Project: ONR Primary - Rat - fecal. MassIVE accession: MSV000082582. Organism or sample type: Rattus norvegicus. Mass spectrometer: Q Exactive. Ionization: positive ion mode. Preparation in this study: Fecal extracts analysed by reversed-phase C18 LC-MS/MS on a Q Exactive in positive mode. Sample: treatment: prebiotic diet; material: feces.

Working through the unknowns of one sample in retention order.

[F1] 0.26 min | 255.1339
70.0655 (I=7.5) = C4H8N+
84.0809 (I=100.0) = C5H10N+
86.0965 (I=6.4) = C5H12N+
100.0757 (I=8.5) = C5H10NO+
110.0714 (I=7.2)
122.0712 (I=9.8)
123.0554 (I=7.7) = C6H7N2O+
124.0394 (I=11.6) = C6H6NO2+
126.0550 (I=38.3) = C6H8NO2+
130.0864 (I=36.2) = C6H12NO2+
165.1026 (I=7.8) = C9H13N2O+ loss of C3H6O3
192.1010 (I=6.3) = C11H14NO2+ loss of CH5NO2
200.9724 (I=7.7)
208.9547 (I=7.6)
210.1105 (I=7.3)
218.9839 (I=38.9)
237.1223 (I=7.3) = C12H17N2O3+ loss of H2O
255.1336 (I=95.0) = precursor
-> Likely formula C12H18N2O4 ([M+H]+, ion C12H19N2O4+).
Possible structures for C12H18N2O4 [M+H]+ (probability): Pyridosine, Cc1cc(=O)c(O)cn1CCCCC(N)C(=O)O (0.08); Furosine, NC(CCCCNCC(=O)c1ccco1)C(=O)O (0.06); none of these (0.86)

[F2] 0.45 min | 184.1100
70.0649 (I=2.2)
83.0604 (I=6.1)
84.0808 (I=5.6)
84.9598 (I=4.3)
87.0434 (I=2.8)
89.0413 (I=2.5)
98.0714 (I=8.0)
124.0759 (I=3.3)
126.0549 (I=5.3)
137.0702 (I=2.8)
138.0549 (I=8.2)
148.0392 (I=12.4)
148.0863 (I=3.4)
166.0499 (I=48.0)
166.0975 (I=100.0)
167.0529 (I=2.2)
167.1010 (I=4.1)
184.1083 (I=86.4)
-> Low-mass fragments fit 84.0808 C5H10N+, 83.0604 C4H7N2+.

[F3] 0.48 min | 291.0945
55.0547 (I=4.0) = C4H7+
70.0656 (I=13.3) = C4H8N+
72.0813 (I=7.9) = C4H10N+
84.0444 (I=3.3) = C4H6NO+
84.0809 (I=45.9) = C5H10N+
86.0966 (I=3.6) = C5H12N+
100.0758 (I=23.7) = C5H10NO+
101.0598 (I=11.9) = C5H9O2+
110.0604 (I=3.6) = C6H8NO+
116.0708 (I=3.2) = C5H10NO2+
130.0865 (I=13.9) = C6H12NO2+
146.0811 (I=12.8) = C6H12NO3+
146.0921 (I=4.3)
173.1073 (I=4.2) = C11H13N2+
191.1181 (I=54.2)
245.1483 (I=5.1)
273.1208 (I=3.1)
291.0950 (I=100.0) = precursor
-> Ion formula probably C12H16N2NaO5+. This ion alone may not settle the call.

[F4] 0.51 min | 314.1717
55.0548 (I=7.8) = C4H7+
70.0654 (I=42.5) = C4H8N+
84.0809 (I=100.0) = C5H10N+
86.0966 (I=10.8) = C5H12N+
89.0420 (I=13.2)
101.0599 (I=34.7) = C5H9O2+
116.0709 (I=26.8) = C5H10NO2+
118.0860 (I=8.4) = C5H12NO2+
129.1023 (I=13.3) = C6H13N2O+
130.0865 (I=9.0) = C6H12NO2+
133.0325 (I=8.9)
138.0921 (I=11.9) = C8H12NO+
156.1025 (I=60.5) = C8H14NO2+
167.0341 (I=8.6) = C8H7O4+
179.0705 (I=9.4) = C10H11O3+
211.1081 (I=28.8) = C10H15N2O3+
269.1137 (I=46.1) = C12H17N2O5+ loss of C2H7N
314.1757 (I=29.6)
-> Ion formula probably C14H24N3O5+. This ion alone may not settle the call.

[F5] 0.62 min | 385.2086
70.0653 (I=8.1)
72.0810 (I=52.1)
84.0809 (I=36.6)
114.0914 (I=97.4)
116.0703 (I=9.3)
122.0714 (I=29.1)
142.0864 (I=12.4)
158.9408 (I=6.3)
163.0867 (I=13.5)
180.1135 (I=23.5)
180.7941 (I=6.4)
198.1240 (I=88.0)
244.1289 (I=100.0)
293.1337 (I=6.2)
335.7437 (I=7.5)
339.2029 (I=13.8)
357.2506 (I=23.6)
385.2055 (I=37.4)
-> Tentative formulas, best first: C17H29N4O6+ (score 0.20, explains 82%). Losses from the precursor: CH2O2 to 339.2029. Low-mass fragments fit 116.0703 C5H10NO2+, 84.0809 C5H10N+, 72.0810 C4H10N+, 70.0653 C4H8N+.

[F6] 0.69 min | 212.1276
70.0654 (I=10.3) = C4H8N+
71.0613 (I=5.2)
72.0812 (I=6.8) = C4H10N+
82.0654 (I=6.6) = C5H8N+
84.0809 (I=28.1) = C5H10N+
89.0421 (I=9.0)
98.8665 (I=6.9)
126.0548 (I=7.7) = C6H8NO2+ loss of C5H10O
193.9305 (I=9.4)
194.0818 (I=9.3)
198.0942 (I=7.2)
200.2424 (I=6.8)
212.1279 (I=100.0) = precursor
-> Ion formula probably C11H18NO3+.

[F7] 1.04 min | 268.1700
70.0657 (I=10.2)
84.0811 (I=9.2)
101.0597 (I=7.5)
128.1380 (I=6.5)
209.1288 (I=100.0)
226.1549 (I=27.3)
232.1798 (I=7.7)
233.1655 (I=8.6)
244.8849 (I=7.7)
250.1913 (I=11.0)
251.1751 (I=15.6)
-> Low-mass fragments fit 84.0811 C5H10N+, 70.0657 C4H8N+.

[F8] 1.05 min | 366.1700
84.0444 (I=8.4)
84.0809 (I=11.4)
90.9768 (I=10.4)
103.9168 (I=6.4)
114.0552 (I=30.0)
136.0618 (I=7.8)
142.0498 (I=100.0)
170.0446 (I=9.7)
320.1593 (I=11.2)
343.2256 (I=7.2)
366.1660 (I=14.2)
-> Tentative formulas, best first: C22H24NO4+ (score 0.73, explains 63%). Under C22H24NO4+: fragment formulas: 170.0446 C7H8NO4+, 142.0498 C6H8NO3+, 114.0552 C5H8NO2+, 84.0809 C5H10N+, 84.0444 C4H6NO+.

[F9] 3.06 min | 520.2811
59.9142 (I=7.4)
84.0807 (I=8.5) = C5H10N+
86.0966 (I=16.0) = C5H12N+
87.0916 (I=7.0) = C4H11N2+
107.0493 (I=10.4) = C7H7O+
108.9183 (I=7.1)
206.1170 (I=100.0) = C12H16NO2+
220.1338 (I=8.4) = C13H18NO2+
270.0166 (I=8.3)
277.1899 (I=12.6)
336.2783 (I=8.1) = C15H38N5OS+
390.3211 (I=8.1)
520.2811 (I=15.4) = precursor
-> Likely formula C22H41N5O7S ([M+H]+, ion C22H42N5O7S+). A better scan would help confirm this.

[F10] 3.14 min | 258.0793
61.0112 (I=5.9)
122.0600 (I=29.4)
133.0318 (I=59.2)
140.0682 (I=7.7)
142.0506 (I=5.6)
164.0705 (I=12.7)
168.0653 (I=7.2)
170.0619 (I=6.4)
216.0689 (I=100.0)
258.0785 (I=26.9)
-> Tentative formulas, best first: C11H16NO4S+ (score 0.83, explains 87%). If right, neutral C11H15NO4S, [M+H]+. Under C11H16NO4S+: main product ions: 216.0689 C9H14NO3S+, 168.0653 C8H10NO3+, 164.0705 C9H10NO2+, 142.0506 C6H8NO3+, 133.0318 C5H9O2S+, 122.0600 C7H8NO+, 61.0112 C2H5S+. Losses from the precursor: C2H2O to 216.0689.

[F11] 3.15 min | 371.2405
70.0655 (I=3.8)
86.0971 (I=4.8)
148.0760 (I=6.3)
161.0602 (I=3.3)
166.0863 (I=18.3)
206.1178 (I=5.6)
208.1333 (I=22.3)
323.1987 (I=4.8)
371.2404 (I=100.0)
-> Low-mass fragments fit 86.0971 C5H12N+, 70.0655 C4H8N+.

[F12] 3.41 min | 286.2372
58.0058 (I=3.0)
250.2164 (I=7.0) = C16H28NO+ loss of 2 H2O
268.2270 (I=57.7) = C16H30NO2+ loss of H2O
286.2375 (I=100.0) = precursor
-> Likely formula C16H31NO3 ([M+H]+, ion C16H32NO3+).
Possible structures for C16H31NO3 [M+H]+ (probability): CC(C)NCC(O)CC1(O)CC2CC(OC2(C)C)C1C (0.10); none of these (0.90)

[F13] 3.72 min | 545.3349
70.0655 (I=1.7)
74.0650 (I=1.5)
86.0967 (I=10.0) = C5H12N+
94.9871 (I=1.3)
116.0705 (I=15.2) = C5H10NO2+
176.1072 (I=100.0) = C11H14NO+
177.1104 (I=2.9)
229.1549 (I=6.8) = C11H21N2O3+
289.1908 (I=35.8) = C17H25N2O2+
317.1872 (I=24.7) = C18H25N2O3+
410.2291 (I=1.8)
436.9417 (I=1.7)
509.1877 (I=1.8)
536.1151 (I=1.6)
-> Likely formula C29H44N4O6 ([M+H]+, ion C29H45N4O6+).

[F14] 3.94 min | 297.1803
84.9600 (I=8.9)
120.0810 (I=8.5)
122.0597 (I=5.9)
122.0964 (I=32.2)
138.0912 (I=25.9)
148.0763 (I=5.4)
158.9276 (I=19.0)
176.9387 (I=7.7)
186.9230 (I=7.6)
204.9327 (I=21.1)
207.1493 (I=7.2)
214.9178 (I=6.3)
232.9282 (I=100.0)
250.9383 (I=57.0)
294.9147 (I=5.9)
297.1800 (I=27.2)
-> Likely inorganic or metal-containing ion.

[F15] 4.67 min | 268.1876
53.9464 (I=5.1)
67.0545 (I=7.4) = C5H7+
75.9414 (I=6.0)
81.0700 (I=10.2) = C6H9+
95.0856 (I=23.6) = C7H11+
107.0857 (I=6.8) = C8H11+
109.1015 (I=13.9) = C8H13+
125.0962 (I=7.9) = C8H13O+
133.1391 (I=5.5)
135.1172 (I=7.8) = C10H15+
215.1192 (I=9.3)
237.1961 (I=6.2)
250.1779 (I=72.7) = C13H25NNaO2+ loss of H2O
251.1636 (I=13.0)
251.2016 (I=12.6)
268.1877 (I=100.0) = precursor
-> Ion formula probably C13H27NNaO3+. This ion alone may not settle the call.

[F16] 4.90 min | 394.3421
56.9537 (I=3.8)
91.9354 (I=4.5)
100.0757 (I=100.0) = C5H10NO+
111.0848 (I=4.9)
209.9684 (I=4.6)
210.9673 (I=6.0)
278.2472 (I=10.1) = C18H32NO+
341.1064 (I=5.0)
394.3433 (I=80.8) = precursor
-> Ion formula probably C23H44N3O2+.
Possible structures for C23H43N3O2 [M+H]+ (probability): CC(=O)NCCCN(CCCN1CCCCC=CCCCCCCC1)C(C)=O (in silico) (0.11); none of these (0.89)

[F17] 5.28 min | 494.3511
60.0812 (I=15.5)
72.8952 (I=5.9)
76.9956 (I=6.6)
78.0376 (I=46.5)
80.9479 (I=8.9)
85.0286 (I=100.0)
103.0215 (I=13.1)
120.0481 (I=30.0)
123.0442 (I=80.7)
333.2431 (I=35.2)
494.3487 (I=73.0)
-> Tentative formulas, best first: C25H52NO6S+ (score 0.13, explains 74%). Low-mass fragments fit 123.0442 C7H7O2+, 85.0286 C4H5O2+, 60.0812 C3H10N+.
